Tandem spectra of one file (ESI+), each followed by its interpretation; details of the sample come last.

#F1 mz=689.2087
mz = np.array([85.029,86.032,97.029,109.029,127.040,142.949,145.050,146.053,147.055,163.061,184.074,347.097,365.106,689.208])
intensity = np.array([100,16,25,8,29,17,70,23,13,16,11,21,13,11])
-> Not annotated. tR 42 s.

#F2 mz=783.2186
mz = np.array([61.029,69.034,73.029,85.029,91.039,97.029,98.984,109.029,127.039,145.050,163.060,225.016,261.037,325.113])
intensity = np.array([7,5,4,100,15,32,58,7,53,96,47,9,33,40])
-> Unassigned. tR 44 s.

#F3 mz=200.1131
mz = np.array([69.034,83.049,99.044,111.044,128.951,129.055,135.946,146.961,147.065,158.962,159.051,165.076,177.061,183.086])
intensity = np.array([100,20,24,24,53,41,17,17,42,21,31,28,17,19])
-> Tentatively Mannitol, OCC(O)C(O)C(O)C(O)CO or a related isomer (C6H14O6, [M+NH4]+). Class: Organooxygen compounds. (p = 0.53). tR 56 s.
Possible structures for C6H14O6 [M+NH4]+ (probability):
  Mannitol, OCC(O)C(O)C(O)C(O)CO: 53%
  hexane-1,1,2,3,4,6-hexol, OCCC(O)C(O)C(O)C(O)O: 6%
  3-[(1S)-1,2-dihydroxyethoxy]butane-1,2,4-triol, OCC(O)OC(CO)C(O)CO: 5%
  hexane-1,1,2,4,5,6-hexol, OCC(O)C(O)CC(O)C(O)O: 3%
  OCC(O)C(O)C(O)CC(O)O (in silico): 3%
  not listed: 30%
Assigned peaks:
  183.086 C6H15O6+ loss of NH3
  165.076 C6H13O5+ loss of H2O + NH3
  147.065 C6H11O4+ loss of 2 H2O + NH3
  129.055 C6H9O3+ loss of H9NO3
  111.044 C6H7O2+ loss of H11NO4
  99.044 C5H7O2+
  83.049 C5H7O+
  69.034 C4H5O+

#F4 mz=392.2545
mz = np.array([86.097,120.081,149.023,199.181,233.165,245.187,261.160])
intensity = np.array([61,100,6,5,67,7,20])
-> Tentatively Phe-Leu-Ile, CCC(C)C(NC(=O)C(CC(C)C)NC(=O)C(N)Cc1ccccc1)C(=O)O or a related isomer (C21H33N3O4, [M+H]+). (p = 0.52). tR 329 s.
Assigned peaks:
  261.160 C15H21N2O2+
  245.187 C12H25N2O3+
  233.165 C14H21N2O+
  199.181 C11H23N2O+
  149.023 C8H5O3+
  120.081 C8H10N+
  86.097 C5H12N+

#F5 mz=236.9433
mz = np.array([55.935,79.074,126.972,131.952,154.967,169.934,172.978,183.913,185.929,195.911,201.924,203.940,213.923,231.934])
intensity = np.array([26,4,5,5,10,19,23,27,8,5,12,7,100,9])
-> Reads as inorganic or metal-containing ion. (p = 0.80). tR 341 s.

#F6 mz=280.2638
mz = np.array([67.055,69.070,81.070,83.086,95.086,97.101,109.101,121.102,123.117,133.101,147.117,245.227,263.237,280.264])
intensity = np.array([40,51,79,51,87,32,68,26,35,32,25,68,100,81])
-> A weak lead: FA 18:2 amide, C18H33NO, [M+H]+. (p = 0.66). tR 698 s.
Assigned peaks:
  280.264 precursor
  263.237 C18H31O+ loss of NH3
  245.227 C18H29+ loss of H2O + NH3
  147.117 C11H15+
  133.101 C10H13+
  123.117 C9H15+
  121.102 C9H13+
  109.101 C8H13+
  97.101 C7H13+
  95.086 C7H11+
  83.086 C6H11+
  81.070 C6H9+
  69.070 C5H9+
  67.055 C5H7+

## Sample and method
MS platform: Q Exactive
Sample metadata: method: reverse phase C18, positive ESI, Q Exactive; extract: methanol-water 1:1; material: Burger
Title: Burger ingredients common human diet
MassIVE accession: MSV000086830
